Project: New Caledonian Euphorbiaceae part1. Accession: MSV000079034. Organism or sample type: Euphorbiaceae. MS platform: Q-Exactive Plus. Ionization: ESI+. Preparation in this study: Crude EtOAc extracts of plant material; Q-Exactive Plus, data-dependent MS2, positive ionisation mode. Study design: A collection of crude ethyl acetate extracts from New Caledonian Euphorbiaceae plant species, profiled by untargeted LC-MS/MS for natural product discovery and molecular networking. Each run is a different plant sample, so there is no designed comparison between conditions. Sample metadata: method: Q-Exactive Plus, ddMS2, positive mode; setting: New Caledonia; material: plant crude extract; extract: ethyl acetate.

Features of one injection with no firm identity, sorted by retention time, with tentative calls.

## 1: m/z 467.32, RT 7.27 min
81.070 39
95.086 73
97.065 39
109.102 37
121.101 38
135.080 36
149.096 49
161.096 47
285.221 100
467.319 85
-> Small ions: 149.096 C10H13O+, 109.102 C8H13+, 97.065 C6H9O+, 95.086 C7H11+, 81.070 C6H9+. No confident formula. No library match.

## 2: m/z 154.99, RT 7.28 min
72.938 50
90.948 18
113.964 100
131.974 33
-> Likely inorganic or metal-containing ion.

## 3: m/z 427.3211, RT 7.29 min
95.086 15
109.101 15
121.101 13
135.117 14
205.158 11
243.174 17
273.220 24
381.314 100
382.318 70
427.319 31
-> Small ions: 109.101 C8H13+, 95.086 C7H11+. No confident formula. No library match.

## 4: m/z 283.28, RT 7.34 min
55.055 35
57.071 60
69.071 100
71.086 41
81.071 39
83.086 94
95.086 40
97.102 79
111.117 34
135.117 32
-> Small ions: 83.086 C6H11+, 81.071 C6H9+, 71.086 C5H11+, 69.071 C5H9+, 57.071 C4H9+, 55.055 C4H7+. No confident formula. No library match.

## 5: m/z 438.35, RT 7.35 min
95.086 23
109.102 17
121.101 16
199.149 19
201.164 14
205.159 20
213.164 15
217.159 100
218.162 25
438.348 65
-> Small ions: 109.102 C8H13+, 95.086 C7H11+. No confident formula. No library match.

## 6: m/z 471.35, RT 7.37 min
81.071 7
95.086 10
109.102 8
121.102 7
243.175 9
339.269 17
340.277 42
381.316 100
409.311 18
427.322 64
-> Small ions: 109.102 C8H13+, 95.086 C7H11+, 81.071 C6H9+. No confident formula. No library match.

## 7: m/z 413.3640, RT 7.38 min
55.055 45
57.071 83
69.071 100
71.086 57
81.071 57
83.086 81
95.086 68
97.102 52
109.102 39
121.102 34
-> Small ions: 109.102 C8H13+, 97.102 C7H13+, 95.086 C7H11+, 83.086 C6H11+, 81.071 C6H9+, 71.086 C5H11+, 69.071 C5H9+, 57.071 C4H9+, 55.055 C4H7+. No confident formula. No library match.

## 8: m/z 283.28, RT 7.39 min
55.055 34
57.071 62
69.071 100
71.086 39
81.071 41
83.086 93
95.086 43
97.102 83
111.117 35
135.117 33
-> Small ions: 83.086 C6H11+, 81.071 C6H9+, 71.086 C5H11+, 69.071 C5H9+, 57.071 C4H9+, 55.055 C4H7+. No confident formula. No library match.
